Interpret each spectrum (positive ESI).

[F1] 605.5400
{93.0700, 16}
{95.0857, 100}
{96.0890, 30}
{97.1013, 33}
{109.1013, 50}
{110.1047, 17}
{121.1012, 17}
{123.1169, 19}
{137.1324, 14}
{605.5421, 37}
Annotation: Fragments with one fitting formula: 137.1324 C10H17+, 123.1169 C9H15+, 121.1012 C9H13+, 109.1013 C8H13+, 97.1013 C7H13+, 95.0857 C7H11+, 93.0700 C7H9+. Candidate ion formulas, none certain: C41H69N2O+ 0.19. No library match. RT = 51.7 min

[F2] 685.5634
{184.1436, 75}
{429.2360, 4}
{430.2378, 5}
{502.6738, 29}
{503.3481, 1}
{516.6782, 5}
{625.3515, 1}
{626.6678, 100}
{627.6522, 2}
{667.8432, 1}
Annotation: Reads as inorganic or metal-containing ion. Estimated probability 0.80. RT = 51.8 min

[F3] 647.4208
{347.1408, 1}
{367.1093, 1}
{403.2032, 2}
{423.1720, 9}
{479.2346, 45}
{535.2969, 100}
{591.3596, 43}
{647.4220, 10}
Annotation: Mass differences fit C4H8 to 591.3596. Candidate ion formulas, none certain: C30H63O14+ 0.41. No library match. RT = 51.9 min

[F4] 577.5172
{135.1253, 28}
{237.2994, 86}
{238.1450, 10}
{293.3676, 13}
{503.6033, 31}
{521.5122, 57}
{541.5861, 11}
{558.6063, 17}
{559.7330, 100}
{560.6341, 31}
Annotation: The ion is C37H69O4+. A better scan would help confirm this. RT = 52.0 min

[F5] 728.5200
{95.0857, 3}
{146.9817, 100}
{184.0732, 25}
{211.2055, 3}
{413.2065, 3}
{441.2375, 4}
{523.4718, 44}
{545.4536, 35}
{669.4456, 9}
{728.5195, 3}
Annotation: Likely formula C38H76NO8P ([M+Na]+, ion C38H76NNaO8P+). Estimated probability 0.90. RT = 52.0 min.
Peak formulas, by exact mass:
  146.9817 C2H5NaO4P+
  441.2375 C21H39NaO6P+
  669.4456 C35H67NaO8P+ loss of C3H9N
  728.5195 C38H76NNaO8P+ precursor

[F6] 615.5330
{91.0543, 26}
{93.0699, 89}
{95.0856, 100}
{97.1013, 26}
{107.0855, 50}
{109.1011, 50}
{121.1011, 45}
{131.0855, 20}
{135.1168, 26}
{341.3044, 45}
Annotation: Best ion formula, uncertain: C40H71O4+. Estimated probability 0.87. RT = 52.1 min.
Peak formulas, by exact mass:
  91.0543 C7H7+
  93.0699 C7H9+
  95.0856 C7H11+
  97.1013 C7H13+
  107.0855 C8H11+
  109.1011 C8H13+
  121.1011 C9H13+
  131.0855 C10H11+
  135.1168 C10H15+
  341.3044 C21H41O3+

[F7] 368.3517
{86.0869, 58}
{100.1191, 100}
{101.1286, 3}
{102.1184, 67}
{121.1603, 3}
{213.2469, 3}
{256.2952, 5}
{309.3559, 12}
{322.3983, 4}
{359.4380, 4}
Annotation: The ion is C23H46NO2+. A better scan would help confirm this. Some main peaks are unassigned, so the spectrum may be mixed. RT = 52.1 min

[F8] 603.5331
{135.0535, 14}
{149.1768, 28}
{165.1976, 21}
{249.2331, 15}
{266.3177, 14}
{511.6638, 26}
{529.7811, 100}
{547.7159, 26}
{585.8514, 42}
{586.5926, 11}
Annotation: The ion is C39H71O4+. A better scan would help confirm this. RT = 52.2 min

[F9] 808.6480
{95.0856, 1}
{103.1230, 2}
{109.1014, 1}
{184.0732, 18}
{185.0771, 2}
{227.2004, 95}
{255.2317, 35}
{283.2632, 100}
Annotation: [M+NH4]+ of C44H86O11; probably CCCCCCCCCCCCCCCC(=O)OCCOCCOCCOCCOCCOCCOCCOCCOC(=O)CCCCCCCCCCC or a near isomer. Likely class: Glycerolipids. Estimated probability 0.79. RT = 52.2 min.
Peak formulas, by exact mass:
  184.0732 C9H12O4+•
  227.2004 C14H27O2+
  255.2317 C16H31O2+
  283.2632 C18H35O2+
Ranked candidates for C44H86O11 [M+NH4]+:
  CCCCCCCCCCCCCCCC(=O)OCCOCCOCCOCCOCCOCCOCCOCCOC(=O)CCCCCCCCCCC (0.79)
  none of these (0.21)

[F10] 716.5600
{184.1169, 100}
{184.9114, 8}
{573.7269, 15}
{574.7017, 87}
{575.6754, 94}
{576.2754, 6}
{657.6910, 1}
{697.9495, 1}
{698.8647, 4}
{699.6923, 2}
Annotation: Best ion formula, uncertain: C40H79NO7P+. A better scan would help confirm this. Some main peaks are unassigned, so the spectrum may be mixed. RT = 52.2 min

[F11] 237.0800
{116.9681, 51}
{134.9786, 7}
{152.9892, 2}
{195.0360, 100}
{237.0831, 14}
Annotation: Reads as calcium adduct ion (CaC8H21O3S+). Estimated probability 0.93. RT = 52.3 min

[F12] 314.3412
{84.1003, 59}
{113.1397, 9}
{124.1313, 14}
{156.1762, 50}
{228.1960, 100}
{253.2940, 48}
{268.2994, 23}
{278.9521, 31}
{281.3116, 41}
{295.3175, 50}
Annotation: Best ion formula, uncertain: C20H44NO+. Some main peaks are unassigned, so the spectrum may be mixed. RT = 52.3 min

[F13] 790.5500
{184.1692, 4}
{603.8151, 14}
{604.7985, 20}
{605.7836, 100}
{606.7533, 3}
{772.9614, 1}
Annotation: Best ion formula, uncertain: C42H79NO10P+. What was isolated is the M+2 isotope of that ion. RT = 52.3 min

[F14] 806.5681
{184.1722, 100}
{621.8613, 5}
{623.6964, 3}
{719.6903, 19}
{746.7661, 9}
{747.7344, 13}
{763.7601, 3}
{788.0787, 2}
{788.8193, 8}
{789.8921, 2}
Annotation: Best ion formula, uncertain: C46H81NO8P+. Some main peaks are unassigned, so the spectrum may be mixed. RT = 52.4 min

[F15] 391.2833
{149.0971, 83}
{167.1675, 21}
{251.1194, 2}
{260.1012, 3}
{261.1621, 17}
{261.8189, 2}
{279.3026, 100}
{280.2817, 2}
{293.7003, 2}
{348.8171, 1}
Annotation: Best ion formula, uncertain: C24H39O4+. RT = 52.5 min

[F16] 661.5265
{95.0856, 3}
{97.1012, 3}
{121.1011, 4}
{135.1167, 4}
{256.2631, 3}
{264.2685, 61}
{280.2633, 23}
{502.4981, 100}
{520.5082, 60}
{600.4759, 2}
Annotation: Likely the lipid PE-Cer 34:1;O2 (C36H73N2O6P, [M+H]+). Estimated probability 0.83. RT = 52.5 min.
Peak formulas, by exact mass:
  121.1011 C9H13+
  264.2685 C18H34N+
  280.2633 C18H34NO+
  502.4981 C34H64NO+ loss of C2H10NO5P
  520.5082 C34H66NO2+ loss of C2H8NO4P

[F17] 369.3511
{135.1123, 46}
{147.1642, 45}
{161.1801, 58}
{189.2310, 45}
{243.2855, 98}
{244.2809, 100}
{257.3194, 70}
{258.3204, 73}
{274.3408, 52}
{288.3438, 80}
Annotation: The ion is C27H45+. A better scan would help confirm this. Some main peaks are unassigned, so the spectrum may be mixed. RT = 52.5 min

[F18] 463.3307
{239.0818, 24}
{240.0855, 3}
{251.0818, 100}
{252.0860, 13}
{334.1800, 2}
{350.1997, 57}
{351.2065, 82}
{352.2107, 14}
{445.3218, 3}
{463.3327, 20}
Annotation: [M+H]+ of C30H42N2O2; a weak lead is 1,4-bis(octylamino)anthracene-9,10-dione, CCCCCCCCNc1ccc(NCCCCCCCC)c2c1C(=O)c1ccccc1C2=O or something close to it. Likely class: Anthracenes. Estimated probability 0.52. RT = 52.5 min.
Peak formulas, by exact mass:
  239.0818 C14H11N2O2+
  251.0818 C15H11N2O2+
  350.1997 C22H26N2O2+•
  351.2065 C22H27N2O2+ loss of C8H16
  463.3327 C30H43N2O2+ precursor
Ranked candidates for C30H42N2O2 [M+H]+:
  1,4-bis(octylamino)anthracene-9,10-dione, CCCCCCCCNc1ccc(NCCCCCCCC)c2c1C(=O)c1ccccc1C2=O (0.26)
  1,4-bis(2-ethylhexylamino)anthracene-9,10-dione, CCCCC(CC)CNc1ccc(NCC(CC)CCCC)c2c1C(=O)c1ccccc1C2=O (0.26)
  none of these (0.48)

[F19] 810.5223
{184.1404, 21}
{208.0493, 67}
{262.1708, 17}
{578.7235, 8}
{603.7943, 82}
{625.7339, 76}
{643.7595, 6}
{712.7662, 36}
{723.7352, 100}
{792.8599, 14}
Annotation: The ion is C42H78NNaO10P+. A better scan would help confirm this. Some main peaks are unassigned, so the spectrum may be mixed. RT = 52.5 min

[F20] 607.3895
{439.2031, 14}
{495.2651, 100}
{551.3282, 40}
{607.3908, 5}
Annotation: Likely formula C38H55O4P ([M+H]+, ion C38H56O4P+). Estimated probability 0.86. RT = 52.6 min.
Peak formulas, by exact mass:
  439.2031 C26H32O4P+ loss of C12H24
  495.2651 C30H40O4P+ loss of C8H16
  551.3282 C34H48O4P+ loss of C4H8
  607.3908 C38H56O4P+ precursor
Ranked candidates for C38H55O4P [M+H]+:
  CC(C)(C)c1ccc(OP(=O)(Oc2ccc(C(C)(C)C)cc2C(C)(C)C)Oc2ccc(C(C)(C)C)cc2C(C)(C)C)cc1 (in silico) (0.17)
  (2-tert-butylphenyl) bis(2,4-ditert-butylphenyl) phosphate, CC(C)(C)c1ccc(OP(=O)(Oc2ccccc2C(C)(C)C)Oc2ccc(C(C)(C)C)cc2C(C)(C)C)c(C(C)(C)C)c1 (0.03)
  none of these (0.80)

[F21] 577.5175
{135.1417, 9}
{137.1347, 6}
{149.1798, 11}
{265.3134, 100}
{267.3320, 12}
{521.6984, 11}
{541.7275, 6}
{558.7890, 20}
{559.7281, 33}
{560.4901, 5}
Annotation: The ion is C37H69O4+. A better scan would help confirm this. RT = 53.0 min

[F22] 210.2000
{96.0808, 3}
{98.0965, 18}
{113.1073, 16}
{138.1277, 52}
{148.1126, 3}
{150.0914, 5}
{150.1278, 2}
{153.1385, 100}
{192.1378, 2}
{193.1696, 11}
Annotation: No confident formula. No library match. RT = 53.0 min

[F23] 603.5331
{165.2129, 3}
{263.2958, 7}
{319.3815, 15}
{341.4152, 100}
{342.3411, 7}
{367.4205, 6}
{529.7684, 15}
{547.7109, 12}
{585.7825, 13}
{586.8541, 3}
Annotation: The ion is C39H71O4+. A better scan would help confirm this. RT = 53.2 min

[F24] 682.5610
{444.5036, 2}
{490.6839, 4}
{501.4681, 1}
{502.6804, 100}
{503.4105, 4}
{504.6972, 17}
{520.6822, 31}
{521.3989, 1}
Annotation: The ion is C40H76NO7+. A better scan would help confirm this. Some main peaks are unassigned, so the spectrum may be mixed. RT = 53.3 min

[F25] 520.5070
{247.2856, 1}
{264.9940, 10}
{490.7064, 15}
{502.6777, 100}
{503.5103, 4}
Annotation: The ion is C34H66NO2+. A better scan would help confirm this. Some main peaks are unassigned, so the spectrum may be mixed. RT = 53.4 min

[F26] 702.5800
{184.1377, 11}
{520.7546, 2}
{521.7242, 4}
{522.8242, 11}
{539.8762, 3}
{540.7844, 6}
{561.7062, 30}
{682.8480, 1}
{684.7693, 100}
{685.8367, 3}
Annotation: Best ion formula, uncertain: C40H78NO8+. What was isolated is the M+2 isotope of that ion. RT = 53.5 min

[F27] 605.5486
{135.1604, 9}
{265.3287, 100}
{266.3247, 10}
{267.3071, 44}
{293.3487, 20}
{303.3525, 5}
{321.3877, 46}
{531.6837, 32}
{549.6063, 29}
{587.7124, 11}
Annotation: The ion is C39H73O4+. A better scan would help confirm this. RT = 53.5 min

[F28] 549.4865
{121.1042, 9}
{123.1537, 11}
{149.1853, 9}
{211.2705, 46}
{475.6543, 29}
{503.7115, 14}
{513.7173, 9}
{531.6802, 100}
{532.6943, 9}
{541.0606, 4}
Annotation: The ion is C35H65O4+. A better scan would help confirm this. RT = 53.5 min

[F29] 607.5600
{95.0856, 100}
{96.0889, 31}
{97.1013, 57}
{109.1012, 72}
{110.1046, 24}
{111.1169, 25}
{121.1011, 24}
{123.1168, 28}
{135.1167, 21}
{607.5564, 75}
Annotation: Fragments with one fitting formula: 135.1167 C10H15+, 123.1168 C9H15+, 121.1011 C9H13+, 111.1169 C8H15+, 109.1012 C8H13+, 97.1013 C7H13+, 95.0856 C7H11+. No confident formula. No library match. RT = 53.6 min

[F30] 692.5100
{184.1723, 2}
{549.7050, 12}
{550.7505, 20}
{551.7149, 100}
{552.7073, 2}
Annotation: Reads as inorganic or metal-containing ion. Estimated probability 0.80. RT = 53.7 min

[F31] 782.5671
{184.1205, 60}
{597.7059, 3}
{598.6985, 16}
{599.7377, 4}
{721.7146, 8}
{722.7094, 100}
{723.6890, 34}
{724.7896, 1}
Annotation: Best ion formula, uncertain: C44H81NO8P+. A better scan would help confirm this. Some main peaks are unassigned, so the spectrum may be mixed. RT = 53.9 min

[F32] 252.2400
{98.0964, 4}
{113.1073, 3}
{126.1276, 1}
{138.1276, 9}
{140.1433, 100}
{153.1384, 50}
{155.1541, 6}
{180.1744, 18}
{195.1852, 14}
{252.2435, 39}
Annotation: Likely formula C15H29N3 ([M+H]+, ion C15H30N3+). Estimated probability 0.76. RT = 53.9 min.
Peak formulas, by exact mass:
  98.0964 C6H12N+ loss of C9H18N2
  138.1276 C9H16N+ loss of C6H14N2
  140.1433 C9H18N+ loss of C6H12N2
  153.1384 C9H17N2+ loss of C6H13N
  155.1541 C9H19N2+ loss of C6H11N
  180.1744 C12H22N+ loss of C3H8N2
  195.1852 C12H23N2+ loss of C3H7N
  252.2435 C15H30N3+ precursor

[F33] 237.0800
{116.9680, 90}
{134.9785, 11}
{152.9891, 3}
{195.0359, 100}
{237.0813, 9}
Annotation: Reads as calcium adduct ion (CaC8H21O3S+). Estimated probability 0.93. RT = 53.9 min

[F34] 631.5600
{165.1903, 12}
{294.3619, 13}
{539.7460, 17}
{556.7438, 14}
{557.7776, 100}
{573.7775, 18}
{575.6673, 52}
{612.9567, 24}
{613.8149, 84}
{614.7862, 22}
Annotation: Best ion formula, uncertain: C41H75O4+. A better scan would help confirm this. RT = 53.9 min

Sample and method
Sample origin: Homo sapiens
Acquired on: LTQ Orbitrap Velos
Material: primary human airway epithelial cells
Method: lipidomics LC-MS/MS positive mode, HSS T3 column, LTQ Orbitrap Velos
Time: 12 h
Treatment: mock infection
Project: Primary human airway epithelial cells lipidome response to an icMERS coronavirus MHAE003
